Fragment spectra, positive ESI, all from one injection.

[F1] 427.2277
55.055 4 C4H7+
59.050 9 C3H7O+
71.049 4 C4H7O+
81.070 5 C6H9+
83.049 5 C5H7O+
83.086 4 C6H11+
89.060 5 C4H9O2+
93.070 6 C7H9+
95.086 10 C7H11+
97.101 5 C7H13+
99.044 7 C5H7O2+
101.060 63 C5H9O2+
102.063 5
107.086 7 C8H11+
109.101 8 C8H13+
119.086 5 C9H11+
121.065 5 C8H9O+
121.101 5 C9H13+
123.080 7 C8H11O+
125.096 11 C8H13O+
127.076 4 C7H11O2+
127.112 5 C8H15O+
133.101 3 C10H13+
135.080 3 C9H11O+
137.096 9 C9H13O+
143.107 3 C8H15O2+
147.117 4 C11H15+
149.060 10 C9H9O2+
149.096 4 C10H13O+
155.107 5 C9H15O2+
165.091 21 C10H13O2+
183.102 4 C10H15O3+
205.123 4 C13H17O2+
227.128 5 C12H19O4+
239.126 4 C11H20NaO4+
427.228 100 C20H36NaO8+ (precursor)
Assignment: Tentative composition C20H36NaO8+. Another ion of the same compound would help confirm this. Estimated probability 0.51. Observed at 3.2 min.

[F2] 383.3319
67.055 27 C5H7+
69.070 52 C5H9+
81.070 100 C6H9+
83.086 24 C6H11+
85.029 31
85.065 40 C5H9O+
93.070 48 C7H9+
95.086 52 C7H11+
99.044 78
99.081 82 C6H11O+
105.070 30 C8H9+
107.086 42 C8H11+
109.101 41 C8H13+
119.086 26 C9H11+
121.101 51 C9H13+
131.086 20 C10H11+
133.101 41 C10H13+
135.117 29 C10H15+
139.075 27
145.101 39 C11H13+
147.117 43 C11H15+
149.060 52
159.117 59 C12H15+
161.133 38 C12H17+
173.132 23 C13H17+
187.148 23 C14H19+
199.148 23 C15H19+
205.123 25
213.164 37 C16H21+
223.133 33
240.160 35
253.195 21 C19H25+
255.211 86 C19H27+
349.201 29
367.212 20
383.333 63 C27H43O+ (precursor)
Assignment: Tentative composition C27H43O+. Class: Steroids and steroid derivatives. Estimated probability 0.77. Observed at 3.2 min.

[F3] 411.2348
55.055 5 C4H7+
71.050 6 C4H7O+
81.070 11 C6H9+
83.049 5 C5H7O+
85.029 7 C4H5O2+
85.065 16 C5H9O+
93.070 9 C7H9+
95.049 6 C6H7O+
95.086 10 C7H11+
96.045 7
97.101 6 C7H13+
99.044 12 C5H7O2+
99.081 8 C6H11O+
105.070 6 C8H9+
107.086 13 C8H11+
109.065 6 C7H9O+
109.101 10 C8H13+
114.066 10
119.085 6 C9H11+
121.101 10 C9H13+
123.081 8 C8H11O+
125.096 10 C8H13O+
127.076 6 C7H11O2+
127.112 8 C8H15O+
135.081 5 C9H11O+
149.060 9 C9H9O2+
149.096 9 C10H13O+
151.112 6 C10H15O+
153.091 8 C9H13O2+
155.107 6 C9H15O2+
167.107 16 C10H15O2+
240.160 21
283.152 9 C13H24NaO5+
297.129 11 C13H22NaO6+
369.196 7
411.235 100 C20H36NaO7+ (precursor)
Assignment: Tentative composition C20H36NaO7+. Another ion of the same compound would help confirm this. Estimated probability 0.58. Observed at 3.2 min.

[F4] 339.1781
67.055 8 C5H7+
69.070 8 C5H9+
71.086 7 C5H11+
81.070 14 C6H9+
85.029 21 C4H5O2+
85.065 10 C5H9O+
93.070 11 C7H9+
95.049 7 C6H7O+
95.086 19 C7H11+
97.065 6 C6H9O+
99.044 7 C5H7O2+
99.080 7 C6H11O+
105.033 6 C7H5O+
105.070 7 C8H9+
107.086 11 C8H11+
109.065 9 C7H9O+
109.101 13 C8H13+
111.081 7 C7H11O+
121.065 8 C8H9O+
121.101 9 C9H13+
123.081 13 C8H11O+
125.096 7 C8H13O+
133.101 11 C10H13+
135.080 7 C9H11O+
137.096 8 C9H13O+
149.059 7 C9H9O2+
151.075 13 C9H11O2+
151.112 8 C10H15O+
153.091 7 C9H13O2+
163.053 7
163.076 8 C10H11O2+
165.091 7 C10H13O2+
181.063 27
287.164 8
305.174 7
339.178 100 C16H28NaO6+ (precursor)
Assignment: Likely formula C16H28O6 ([M+Na]+, ion C16H28NaO6+). Another ion of the same compound would help confirm this. Estimated probability 0.79. Observed at 3.2 min.

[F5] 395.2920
67.055 18 C5H7+
81.070 51 C6H9+
93.070 42 C7H9+
95.086 58 C7H11+
105.070 30 C8H9+
107.086 48 C8H11+
109.101 29 C8H13+
119.086 32 C9H11+
121.101 36 C9H13+
125.096 29 C8H13O+
127.112 18 C8H15O+
131.086 26 C10H11+
133.101 33 C10H13+
135.117 26 C10H15+
145.101 37 C11H13+
147.117 32 C11H15+
149.060 18 C9H9O2+
157.102 27 C12H13+
159.117 75 C12H15+
161.133 19 C12H17+
163.112 18 C11H15O+
171.117 27 C13H15+
173.133 20 C13H17+
181.122 19 C11H17O2+
185.133 29 C14H17+
197.133 17 C15H17+
199.148 36 C15H19+
211.146 100
213.164 43 C16H21+
239.180 21 C18H23+
253.195 74 C19H25+
254.201 37
267.175 29 C19H23O+
285.184 22 C19H25O2+
377.283 35 C27H37O+ (loss of H2O)
395.295 94 C27H39O2+ (precursor)
Assignment: The ion is C27H39O2+. Estimated probability 0.92. Observed at 3.2 min.
Candidates, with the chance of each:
- Calcipotriol, C=C1C(=CC=C2CCCC3(C)C2CCC3C(C)C=CC(O)C2CC2)CC(O)CC1O as [M+H-H2O]+: 0.07
- Cryptogenin, CC(CO)CCC(=O)C(C)C1C(=O)CC2C3CC=C4CC(O)CCC4(C)C3CCC21C as [M+H-2H2O]+: 0.04
- other: 0.89

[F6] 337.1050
57.070 4 C4H9+
67.055 4 C5H7+
69.070 4 C5H9+
71.049 3 C4H7O+
71.086 4 C5H11+
79.054 3 C6H7+
81.070 9 C6H9+
85.028 5 C4H5O2+
85.065 3 C5H9O+
89.060 3
93.070 7 C7H9+
95.086 9 C7H11+
97.065 4 C6H9O+
99.044 4 C5H7O2+
99.080 5 C6H11O+
101.060 3 C5H9O2+
105.070 4 C8H9+
107.086 7 C8H11+
109.065 3 C7H9O+
109.101 3 C8H13+
121.101 5 C9H13+
123.080 4 C8H11O+
125.096 5 C8H13O+
133.101 4 C10H13+
145.101 3 C11H13+
147.117 5 C11H15+
149.096 3 C10H13O+
151.112 3 C10H15O+
165.091 3 C10H13O2+
169.159 3
301.180 4
307.094 9 C17H16NaO4+ (loss of CH2O)
319.189 4
319.225 5
320.225 3
337.105 100 C18H18NaO5+ (precursor)
Assignment: Tentative composition C18H18NaO5+. This scan alone may not settle the call. Estimated probability 0.85. Observed at 3.2 min.

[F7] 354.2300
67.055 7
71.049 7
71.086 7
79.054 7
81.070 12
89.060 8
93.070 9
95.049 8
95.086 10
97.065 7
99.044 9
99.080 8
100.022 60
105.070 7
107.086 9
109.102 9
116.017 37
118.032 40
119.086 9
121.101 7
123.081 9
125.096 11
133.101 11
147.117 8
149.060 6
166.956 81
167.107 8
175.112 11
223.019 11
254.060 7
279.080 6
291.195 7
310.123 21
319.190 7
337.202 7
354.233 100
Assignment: By mass alone: 147.117 C11H15+, 133.101 C10H13+, 123.081 C8H11O+, 121.101 C9H13+, 119.086 C9H11+, 109.102 C8H13+, 107.086 C8H11+, 105.070 C8H9+, 99.044 C5H7O2+, 97.065 C6H9O+, 95.086 C7H11+, 93.070 C7H9+, 89.060 C4H9O2+, 81.070 C6H9+, 79.054 C6H7+, 71.086 C5H11+, 71.049 C4H7O+, 67.055 C5H7+. No formula scored well. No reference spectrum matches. Observed at 3.2 min.

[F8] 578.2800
67.055 4
71.049 5 C4H7O+
79.054 8 C6H7+
81.070 16 C6H9+
83.049 13 C5H7O+
85.029 4 C4H5O2+
91.054 9 C7H7+
93.070 6 C7H9+
95.049 76 C6H7O+
96.052 4
105.070 6 C8H9+
109.065 4 C7H9O+
117.070 20 C9H9+
119.086 8 C9H11+
121.065 12 C8H9O+
128.062 5
129.070 10 C10H9+
131.086 19 C10H11+
141.070 7 C11H9+
143.086 98 C11H11+
144.089 10
147.080 12 C10H11O+
155.086 12 C12H11+
157.101 12 C12H13+
159.117 37 C12H15+
160.120 4
168.093 5
173.096 5 C12H13O+
183.117 23 C14H15+
201.127 100 C14H17O+
202.131 16
219.138 5 C14H19O2+
261.148 23 C16H21O3+
262.151 4
321.169 10 C18H25O5+
381.190 6 C20H29O7+
Assignment: Likely formula C26H40O13 ([M+NH4]+, ion C26H44NO13+). Estimated probability 0.88. Observed at 3.2 min.

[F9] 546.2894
55.055 31 C4H7+
59.050 100 C3H7O+
71.049 41 C4H7O+
81.070 48 C6H9+
83.050 66 C5H7O+
85.065 39 C5H9O+
93.070 51 C7H9+
95.049 43 C6H7O+
95.086 38 C7H11+
99.044 74 C5H7O2+
99.080 21 C6H11O+
105.070 29 C8H9+
107.086 69 C8H11+
109.065 49 C7H9O+
109.101 27 C8H13+
117.070 43 C9H9+
119.086 28 C9H11+
121.101 28 C9H13+
123.081 33 C8H11O+
125.096 59 C8H13O+
127.076 25 C7H11O2+
133.101 31 C10H13+
135.081 24 C9H11O+
137.096 23 C9H13O+
143.086 35 C11H11+
143.107 29 C8H15O2+
145.101 24 C11H13+
149.096 25 C10H13O+
153.092 26 C9H13O2+
157.101 24 C12H13+
159.117 25 C12H15+
163.112 25 C11H15O+
183.117 22 C14H15+
201.128 59 C14H17O+
227.128 36 C12H19O4+
492.405 29
Assignment: Tentative composition C24H45NNaO11+. Another ion of the same compound would help confirm this. Estimated probability 0.57. Observed at 3.2 min.

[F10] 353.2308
69.070 1 C5H9+
71.086 1 C5H11+
79.055 1 C6H7+
81.070 2 C6H9+
83.086 1 C6H11+
85.028 1 C4H5O2+
91.054 1 C7H7+
93.070 2 C7H9+
95.086 2 C7H11+
99.044 3 C5H7O2+
99.080 1 C6H11O+
105.070 1 C8H9+
107.086 1 C8H11+
109.065 1 C7H9O+
109.101 2 C8H13+
119.085 1 C9H11+
121.065 1 C8H9O+
121.101 1 C9H13+
123.081 1 C8H11O+
125.096 1 C8H13O+
133.101 1 C10H13+
137.096 1 C9H13O+
147.080 1 C10H11O+
147.117 1 C11H15+
149.060 3 C9H9O2+
149.096 1 C10H13O+
165.091 2 C10H13O2+
179.106 1 C11H15O2+
219.138 1 C14H19O2+
239.126 1
289.179 1 C18H25O3+ (loss of C2H8O2)
317.175 1
335.184 1
335.220 2 C20H31O4+ (loss of H2O)
336.222 1
353.230 100 C20H33O5+ (precursor)
Assignment: Tentative composition C20H33O5+. This scan alone may not settle the call. Estimated probability 0.83. Observed at 3.2 min.
Candidates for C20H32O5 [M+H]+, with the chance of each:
- Thromboxane A2, CCCCCC(O)C=CC1OC2CC(O2)C1CC=CCCCC(=O)O: 0.19
- Narbonolide, CCC1OC(=O)C(C)C(=O)C(C)C(O)C(C)CC(C)C(=O)C=CC1C: 0.04
- other: 0.77

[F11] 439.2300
55.055 4 C4H7+
59.050 4 C3H7O+
69.070 4 C5H9+
71.049 4 C4H7O+
81.070 7 C6H9+
83.086 7 C6H11+
85.065 5 C5H9O+
89.060 8 C4H9O2+
93.070 6 C7H9+
95.086 10 C7H11+
97.065 3 C6H9O+
97.101 5 C7H13+
99.044 6 C5H7O2+
107.086 7 C8H11+
109.065 4 C7H9O+
109.101 4 C8H13+
111.080 4 C7H11O+
119.085 4 C9H11+
121.064 4 C8H9O+
121.101 7 C9H13+
123.080 5 C8H11O+
125.096 7 C8H13O+
126.091 3
131.086 4 C10H11+
133.101 4 C10H13+
135.117 6 C10H15+
145.101 5 C11H13+
149.059 4 C9H9O2+
149.096 6 C10H13O+
163.111 6 C11H15O+
167.106 5 C10H15O2+
197.154 6 C12H21O2+
213.112 7 C11H17O4+
227.128 10 C12H19O4+
233.078 8 C11H14NaO4+
439.229 100 C21H36NaO8+ (precursor)
Assignment: Likely formula C21H36O8 ([M+Na]+, ion C21H36NaO8+). This scan alone may not settle the call. Estimated probability 0.89. Observed at 3.2 min.

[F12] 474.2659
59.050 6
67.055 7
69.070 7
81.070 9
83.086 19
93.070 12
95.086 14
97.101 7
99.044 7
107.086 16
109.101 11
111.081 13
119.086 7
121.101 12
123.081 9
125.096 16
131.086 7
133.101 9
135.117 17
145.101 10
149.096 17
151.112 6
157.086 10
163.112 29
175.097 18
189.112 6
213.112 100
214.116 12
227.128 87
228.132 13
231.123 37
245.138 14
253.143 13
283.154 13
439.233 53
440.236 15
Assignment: By mass alone: 145.101 C11H13+, 135.117 C10H15+, 133.101 C10H13+, 131.086 C10H11+, 123.081 C8H11O+, 121.101 C9H13+, 119.086 C9H11+, 109.101 C8H13+, 107.086 C8H11+, 97.101 C7H13+, 95.086 C7H11+, 93.070 C7H9+, 83.086 C6H11+, 81.070 C6H9+, 69.070 C5H9+, 67.055 C5H7+, 59.050 C3H7O+. No formula scored well. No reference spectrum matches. Observed at 3.2 min.

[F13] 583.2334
67.055 16 C5H7+
79.055 13 C6H7+
81.070 24 C6H9+
83.049 18 C5H7O+
85.029 36 C4H5O2+
91.054 16 C7H7+
93.070 15 C7H9+
95.049 51 C6H7O+
95.086 14 C7H11+
99.044 15 C5H7O2+
105.070 15 C8H9+
107.086 19 C8H11+
109.065 11 C7H9O+
117.070 30 C9H9+
119.086 19 C9H11+
121.065 12 C8H9O+
123.081 11 C8H11O+
125.096 16 C8H13O+
131.086 26 C10H11+
133.101 14 C10H13+
143.086 100 C11H11+
144.089 12
147.080 11 C10H11O+
149.096 12 C10H13O+
157.102 13 C12H13+
159.117 27 C12H15+
165.092 12 C10H13O2+
183.116 18 C14H15+
201.128 50 C14H17O+
283.130 12 C16H20NaO3+
403.172 30 C20H28NaO7+
426.267 15
463.194 37 C22H32NaO9+
523.217 45 C24H36NaO11+ (loss of C2H4O2)
524.218 17
583.234 72 C26H40NaO13+ (precursor)
Assignment: Tentative composition C26H40NaO13+. Estimated probability 0.74. Observed at 3.2 min.

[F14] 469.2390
55.055 3 C4H7+
67.055 3 C5H7+
81.070 5 C6H9+
83.086 3 C6H11+
85.065 2 C5H9O+
89.060 6 C4H9O2+
93.070 3 C7H9+
95.049 2 C6H7O+
95.086 6 C7H11+
97.101 6 C7H13+
99.044 4 C5H7O2+
107.086 4 C8H11+
109.065 2 C7H9O+
109.101 4 C8H13+
119.086 3 C9H11+
121.101 2 C9H13+
123.080 3 C8H11O+
125.096 8 C8H13O+
127.075 2 C7H11O2+
133.065 2 C9H9O+
133.086 4 C6H13O3+
133.101 5 C10H13+
135.080 2 C9H11O+
137.096 2 C9H13O+
140.068 14
149.059 2 C9H9O2+
151.112 2 C10H15O+
153.091 2 C9H13O2+
161.097 3 C11H13O+
165.091 2 C10H13O2+
183.101 2 C10H15O3+
189.112 4 C9H17O4+
225.112 3 C12H17O4+
227.128 4 C12H19O4+
447.345 2
469.241 100 C22H38NaO9+ (precursor)
Assignment: Tentative composition C22H38NaO9+. Estimated probability 0.65. Observed at 3.2 min.

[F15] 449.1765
67.055 3 C5H7+
69.070 2 C5H9+
81.070 5 C6H9+
83.086 3 C6H11+
93.070 4 C7H9+
95.049 2 C6H7O+
95.086 3 C7H11+
97.065 2 C6H9O+
97.101 5 C7H13+
105.070 3 C8H9+
107.086 5 C8H11+
109.101 3 C8H13+
121.065 3 C8H9O+
121.101 4 C9H13+
123.081 2 C8H11O+
125.096 7 C8H13O+
131.086 5 C10H11+
133.065 9 C9H9O+
133.101 5 C10H13+
134.068 5
139.112 4 C9H15O+
140.068 4
149.096 7 C10H13O+
151.112 3 C10H15O+
189.112 4 C9H17O4+
209.118 3 C12H17O3+
227.128 6 C12H19O4+
229.069 4 C8H14NaO6+
233.078 2 C11H14NaO4+
241.144 2 C13H21O4+
242.147 3
245.138 4 C12H21O5+
333.094 15 C15H18NaO7+
334.097 2
430.252 3
449.178 100 C21H30NaO9+ (precursor)
Assignment: Tentative composition C21H30NaO9+. Another ion of the same compound would help confirm this. Estimated probability 0.62. Observed at 3.2 min.

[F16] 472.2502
59.050 25 C3H7O+
69.070 15 C5H9+
71.049 21 C4H7O+
81.070 28 C6H9+
83.049 21 C5H7O+
85.065 16 C5H9O+
89.060 20 C4H9O2+
93.070 30 C7H9+
95.049 16 C6H7O+
95.086 28 C7H11+
97.065 19 C6H9O+
99.044 30 C5H7O2+
105.034 25 C7H5O+
105.070 15 C8H9+
107.085 36 C8H11+
109.065 17 C7H9O+
109.101 28 C8H13+
111.081 19 C7H11O+
119.086 21 C9H11+
121.101 27 C9H13+
123.080 24 C8H11O+
123.117 17 C9H15+
125.096 37 C8H13O+
127.112 15 C8H15O+
133.101 29 C10H13+
137.096 16 C9H13O+
141.091 16 C8H13O2+
149.060 100 C9H9O2+
149.096 19 C10H13O+
151.112 16 C10H15O+
159.066 23 C7H11O4+
159.117 19 C12H15+
163.075 25 C10H11O2+
163.112 19 C11H15O+
165.091 20 C10H13O2+
193.085 16 C11H13O3+
Assignment: Tentative composition C21H39NNaO9+. Another ion of the same compound would help confirm this. Estimated probability 0.80. Observed at 3.2 min.

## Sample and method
Organism: Homo sapiens
Instrument: Q Exactive
Study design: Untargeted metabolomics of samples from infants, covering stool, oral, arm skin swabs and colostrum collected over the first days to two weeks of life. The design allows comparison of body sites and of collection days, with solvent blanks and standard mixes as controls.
Sample: time: day 7; method: C18 reverse phase, positive ESI, Q Exactive; material: feces; extract: ethanol-water (9:1)
Tags: SEED, untargeted metabolomics, fecal
